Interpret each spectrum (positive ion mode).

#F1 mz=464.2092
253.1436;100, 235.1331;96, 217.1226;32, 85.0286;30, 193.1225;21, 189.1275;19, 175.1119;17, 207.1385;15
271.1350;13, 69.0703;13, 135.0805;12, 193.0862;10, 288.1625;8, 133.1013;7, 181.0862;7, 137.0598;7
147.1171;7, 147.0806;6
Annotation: Low-mass fragments fit 133.1013 C10H13+, 85.0286 C4H5O2+, 69.0703 C5H9+. Tentative formulas, best first: C24H34NO6S+ (97% of fragment height); C27H30NO6+ (94% of fragment height). Elutes at 2.5 min.

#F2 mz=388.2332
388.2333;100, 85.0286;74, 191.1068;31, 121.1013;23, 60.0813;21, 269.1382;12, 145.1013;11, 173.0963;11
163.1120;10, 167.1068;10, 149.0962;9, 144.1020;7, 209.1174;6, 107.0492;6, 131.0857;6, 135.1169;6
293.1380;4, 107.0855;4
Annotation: Fragments: 191.1068 C12H15O2+, 121.1013 C9H13+, 85.0286 C4H5O2+. Likely formula C19H33NO7 ([M+H]+, ion C19H34NO7+). Class: Fatty Acyls. Elutes at 2.5 min.

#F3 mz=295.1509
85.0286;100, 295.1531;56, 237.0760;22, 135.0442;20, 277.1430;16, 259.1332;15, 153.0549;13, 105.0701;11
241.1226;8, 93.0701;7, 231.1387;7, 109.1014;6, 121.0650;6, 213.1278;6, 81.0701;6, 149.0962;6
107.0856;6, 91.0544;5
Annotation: Ion formula probably C14H24NaO5+. This ion alone may not settle the call. Elutes at 2.4 min.

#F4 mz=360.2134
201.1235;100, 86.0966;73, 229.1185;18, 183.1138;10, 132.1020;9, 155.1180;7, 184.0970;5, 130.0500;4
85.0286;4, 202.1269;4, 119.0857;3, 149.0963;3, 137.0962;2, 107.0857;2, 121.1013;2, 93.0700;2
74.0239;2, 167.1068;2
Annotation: [M+H]+ of C16H29N3O6; a weak lead is Asp-Ile-Ile, CCC(C)C(NC(=O)C(NC(=O)C(N)CC(=O)O)C(C)CC)C(=O)O or something close to it. Elutes at 2.4 min.

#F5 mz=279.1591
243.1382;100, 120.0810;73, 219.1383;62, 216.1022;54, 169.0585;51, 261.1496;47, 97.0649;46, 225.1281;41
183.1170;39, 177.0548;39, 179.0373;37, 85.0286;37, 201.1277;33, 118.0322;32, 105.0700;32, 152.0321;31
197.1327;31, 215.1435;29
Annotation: Mass differences fit H2O to 261.1496, 2 H2O to 243.1382, 3 H2O to 225.1281, C2H4O2 to 219.1383. Low-mass fragments fit 120.0810 C8H10N+, 105.0700 C8H9+, 85.0286 C4H5O2+. Elutes at 2.4 min.

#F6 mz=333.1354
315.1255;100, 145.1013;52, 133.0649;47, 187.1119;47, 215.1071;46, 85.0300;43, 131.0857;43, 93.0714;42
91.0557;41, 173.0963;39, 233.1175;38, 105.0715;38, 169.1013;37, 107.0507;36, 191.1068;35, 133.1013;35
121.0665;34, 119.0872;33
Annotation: Mass differences fit H2O to 315.1255. Low-mass fragments fit 169.1013 C13H13+, 145.1013 C11H13+, 131.0857 C10H11+. Elutes at 2.4 min.

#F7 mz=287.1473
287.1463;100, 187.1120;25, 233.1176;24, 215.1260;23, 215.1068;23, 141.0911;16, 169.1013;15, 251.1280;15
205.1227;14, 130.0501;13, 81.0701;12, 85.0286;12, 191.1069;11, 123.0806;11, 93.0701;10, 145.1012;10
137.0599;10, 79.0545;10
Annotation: Low-mass fragments fit 169.1013 C13H13+, 85.0286 C4H5O2+, 81.0701 C6H9+. Elutes at 2.5 min.

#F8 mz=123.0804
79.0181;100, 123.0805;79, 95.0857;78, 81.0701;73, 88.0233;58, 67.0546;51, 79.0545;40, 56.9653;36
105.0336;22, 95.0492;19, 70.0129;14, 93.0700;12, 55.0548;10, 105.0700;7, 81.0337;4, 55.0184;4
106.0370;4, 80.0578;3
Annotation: Mass differences fit CO to 95.0857, C2H4 to 95.0492, CH2O to 93.0700, C2H2O to 81.0701. Fragment formulas: 95.0857 C7H11+, 79.0181 C5H3O+. Likely formula C8H10O ([M+H]+, ion C8H11O+). Elutes at 2.4 min.

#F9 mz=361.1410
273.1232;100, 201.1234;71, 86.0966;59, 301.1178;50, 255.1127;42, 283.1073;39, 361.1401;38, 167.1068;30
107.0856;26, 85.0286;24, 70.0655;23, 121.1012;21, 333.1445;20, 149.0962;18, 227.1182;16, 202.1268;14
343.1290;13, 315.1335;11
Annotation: Likely formula C15H21NO6S ([M+NH4]+, ion C15H25N2O6S+). This scan alone may not settle the call. Elutes at 2.4 min.

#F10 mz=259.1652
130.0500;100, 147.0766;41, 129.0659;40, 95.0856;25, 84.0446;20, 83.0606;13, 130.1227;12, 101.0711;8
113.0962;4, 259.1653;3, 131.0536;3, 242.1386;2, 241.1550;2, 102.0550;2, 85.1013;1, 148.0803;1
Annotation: Mass differences fit C5H7NO3 to 130.1227. [M+H]+ of C12H22N2O4; a weak lead is 4-methylhexanoylglutamine, CCC(C)CCC(=O)NC(CCC(N)=O)C(=O)O or something close to it. Elutes at 2.5 min.
Chance of each structure for C12H22N2O4 [M+H]+: 0.30 Gln-C7:0, CCCCCCC(=O)NC(CCC(N)=O)C(=O)O; 0.14 4-methylhexanoylglutamine, CCC(C)CCC(=O)NC(CCC(N)=O)C(=O)O; 0.04 CC(C)CCCC(=O)NC(CCC(N)=O)C(=O)O (in silico); 0.52 other

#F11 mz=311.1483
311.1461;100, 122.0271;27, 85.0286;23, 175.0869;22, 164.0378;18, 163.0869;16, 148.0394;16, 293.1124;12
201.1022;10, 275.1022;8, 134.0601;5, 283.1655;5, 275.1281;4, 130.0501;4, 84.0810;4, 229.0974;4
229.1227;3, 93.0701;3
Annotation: Mass differences fit 2 H2O to 275.1281. Low-mass fragments fit 130.0501 C5H8NO3+, 85.0286 C4H5O2+, 84.0810 C5H10N+. Elutes at 2.4 min.

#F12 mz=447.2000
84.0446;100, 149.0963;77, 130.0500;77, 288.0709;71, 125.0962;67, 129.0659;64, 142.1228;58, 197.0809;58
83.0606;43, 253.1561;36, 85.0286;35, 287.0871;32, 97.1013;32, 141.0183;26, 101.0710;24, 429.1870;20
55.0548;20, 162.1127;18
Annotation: Ion formula probably C19H31N2O10+. Elutes at 2.5 min.

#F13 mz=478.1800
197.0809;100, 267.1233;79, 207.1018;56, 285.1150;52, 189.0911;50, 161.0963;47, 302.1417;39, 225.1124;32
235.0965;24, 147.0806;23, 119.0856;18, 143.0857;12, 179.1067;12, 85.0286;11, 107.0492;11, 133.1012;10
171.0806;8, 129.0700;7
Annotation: Low-mass fragments fit 143.0857 C11H11+, 119.0856 C9H11+, 85.0286 C4H5O2+. Elutes at 2.4 min.

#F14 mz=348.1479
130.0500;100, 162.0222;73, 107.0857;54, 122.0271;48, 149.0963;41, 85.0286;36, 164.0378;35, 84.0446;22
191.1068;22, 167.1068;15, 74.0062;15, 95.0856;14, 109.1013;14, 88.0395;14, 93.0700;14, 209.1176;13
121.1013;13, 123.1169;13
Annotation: Likely formula C15H25NO6S ([M+H]+, ion C15H26NO6S+). This scan alone may not settle the call. Elutes at 2.6 min.

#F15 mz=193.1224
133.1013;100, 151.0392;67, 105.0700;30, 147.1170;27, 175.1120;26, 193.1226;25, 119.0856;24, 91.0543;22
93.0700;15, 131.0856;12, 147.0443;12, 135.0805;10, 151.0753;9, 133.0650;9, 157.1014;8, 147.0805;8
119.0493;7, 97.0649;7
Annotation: Mass differences fit H2O to 175.1120, CH2O2 to 147.1170, C2H4O2 to 133.1013. Fragment formulas: 175.1120 C12H15O+, 147.1170 C11H15+, 133.1013 C10H13+, 105.0700 C8H9+. Likely Jasmonic acid, CCC=CCC1C(=O)CCC1CC(=O)O or a close isomer (C12H18O3, [M+H-H2O]+). Elutes at 2.5 min.
Chance of each structure for C12H18O3 [M+H-H2O]+: 0.45 Jasmonic acid, CCC=CCC1C(=O)CCC1CC(=O)O; 0.55 other

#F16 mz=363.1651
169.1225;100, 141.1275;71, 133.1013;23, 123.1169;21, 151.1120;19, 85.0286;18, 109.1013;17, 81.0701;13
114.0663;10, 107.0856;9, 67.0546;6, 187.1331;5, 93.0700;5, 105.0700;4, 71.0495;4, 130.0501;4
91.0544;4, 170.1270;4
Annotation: Likely formula C16H26O9 ([M+H]+, ion C16H27O9+). Elutes at 2.4 min.

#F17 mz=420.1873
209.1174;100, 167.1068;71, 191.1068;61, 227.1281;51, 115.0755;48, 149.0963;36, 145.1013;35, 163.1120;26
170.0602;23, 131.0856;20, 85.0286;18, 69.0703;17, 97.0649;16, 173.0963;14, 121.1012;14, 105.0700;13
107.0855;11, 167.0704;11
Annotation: Composition C18H30NO10+; not identified further. This scan alone may not settle the call. Elutes at 2.4 min.

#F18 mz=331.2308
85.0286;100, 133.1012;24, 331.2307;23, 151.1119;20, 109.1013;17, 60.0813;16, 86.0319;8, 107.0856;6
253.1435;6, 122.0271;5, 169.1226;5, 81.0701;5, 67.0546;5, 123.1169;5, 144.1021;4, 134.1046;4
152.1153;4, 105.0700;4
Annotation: Likely the lipid CAR 10:1;O (C17H31NO5, [M+H]+). What was isolated is the M+1 isotope of that ion. Elutes at 2.4 min.

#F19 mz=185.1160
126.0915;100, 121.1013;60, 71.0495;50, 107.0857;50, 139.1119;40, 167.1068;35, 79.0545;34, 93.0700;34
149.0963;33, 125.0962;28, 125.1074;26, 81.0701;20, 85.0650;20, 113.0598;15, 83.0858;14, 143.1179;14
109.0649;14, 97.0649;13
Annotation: Main product ions: 167.1068 C10H15O2+, 139.1119 C9H15O+, 121.1013 C9H13+, 107.0857 C8H11+, 79.0545 C6H7+, 71.0495 C4H7O+. Composition C10H17O3+; not identified further. Elutes at 2.4 min.

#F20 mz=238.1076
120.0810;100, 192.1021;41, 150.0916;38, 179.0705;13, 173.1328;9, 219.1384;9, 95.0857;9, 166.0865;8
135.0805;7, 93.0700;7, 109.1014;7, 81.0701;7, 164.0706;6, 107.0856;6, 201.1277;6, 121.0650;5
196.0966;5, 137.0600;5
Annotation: Mass differences fit CH2O2 to 192.1021. Assigned ions: 192.1021 C11H14NO2+, 120.0810 C8H10N+. Likely formula C12H15NO4 ([M+H]+, ion C12H16NO4+). Elutes at 2.4 min.
Chance of each structure for C12H15NO4 [M+H]+: 0.21 N-lactoyl-phenylalanine, CC(O)C(=O)NC(Cc1ccccc1)C(=O)O; 0.79 other

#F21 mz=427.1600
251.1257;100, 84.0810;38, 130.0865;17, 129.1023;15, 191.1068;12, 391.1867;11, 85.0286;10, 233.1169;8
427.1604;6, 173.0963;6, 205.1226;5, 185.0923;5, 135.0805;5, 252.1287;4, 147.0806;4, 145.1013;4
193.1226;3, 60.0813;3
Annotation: Low-mass fragments fit 85.0286 C4H5O2+, 84.0810 C5H10N+. Elutes at 2.5 min.

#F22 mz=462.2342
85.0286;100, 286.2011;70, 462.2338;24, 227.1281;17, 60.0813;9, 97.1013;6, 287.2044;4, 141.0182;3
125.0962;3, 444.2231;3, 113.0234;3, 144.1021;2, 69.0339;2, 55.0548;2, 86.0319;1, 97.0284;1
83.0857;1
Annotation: Mass differences fit C6H8O6 to 286.2011. Fragments: 286.2011 C15H28NO4+, 85.0286 C4H5O2+. Likely formula C21H35NO10 ([M+H]+, ion C21H36NO10+). Elutes at 2.5 min.

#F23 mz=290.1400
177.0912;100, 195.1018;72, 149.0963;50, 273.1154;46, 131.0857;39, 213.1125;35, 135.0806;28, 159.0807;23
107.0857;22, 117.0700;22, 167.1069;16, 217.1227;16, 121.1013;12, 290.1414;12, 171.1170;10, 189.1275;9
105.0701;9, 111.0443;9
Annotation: Tentative formulas, best first: C16H20NO4+ (93% of fragment height). If right, neutral C16H16O4, [M+NH4]+. Assuming C16H20NO4+: fragment formulas: 195.1018 C11H15O3+, 177.0912 C11H13O2+, 149.0963 C10H13O+, 131.0857 C10H11+. Elutes at 2.4 min.

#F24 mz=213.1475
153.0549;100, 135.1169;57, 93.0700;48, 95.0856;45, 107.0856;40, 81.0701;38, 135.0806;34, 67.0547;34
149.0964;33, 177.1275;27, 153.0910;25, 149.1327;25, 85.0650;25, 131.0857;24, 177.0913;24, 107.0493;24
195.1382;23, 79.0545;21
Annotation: Mass differences fit H2O to 195.1382, 2 H2O to 177.1275, CH2O2 + H2O to 149.1327. Peaks explained: 135.1169 C10H15+, 107.0856 C8H11+, 95.0856 C7H11+, 93.0700 C7H9+. Ion formula probably C12H21O3+. Elutes at 2.5 min.

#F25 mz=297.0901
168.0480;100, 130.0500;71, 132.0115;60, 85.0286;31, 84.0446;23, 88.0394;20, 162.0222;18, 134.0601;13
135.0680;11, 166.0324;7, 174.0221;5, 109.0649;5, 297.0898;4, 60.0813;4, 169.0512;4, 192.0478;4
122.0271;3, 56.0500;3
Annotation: Mass differences fit C5H7NO3 to 168.0480. Tentative formulas, best first: C13H17N2O4S+ (97% of fragment height). If right, neutral C13H16N2O4S, [M+H]+. Assuming C13H17N2O4S+: fragments: 168.0480 C8H10NOS+, 130.0500 C5H8NO3+. Elutes at 2.5 min.

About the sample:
Species: Homo sapiens
Mass spectrometer: Q Exactive
Clinical group: healthy
Material: urine
Extract: methanol
Method: C18 positive ESI, Q Exactive
Dataset: Amerindians UrbanizationGradient
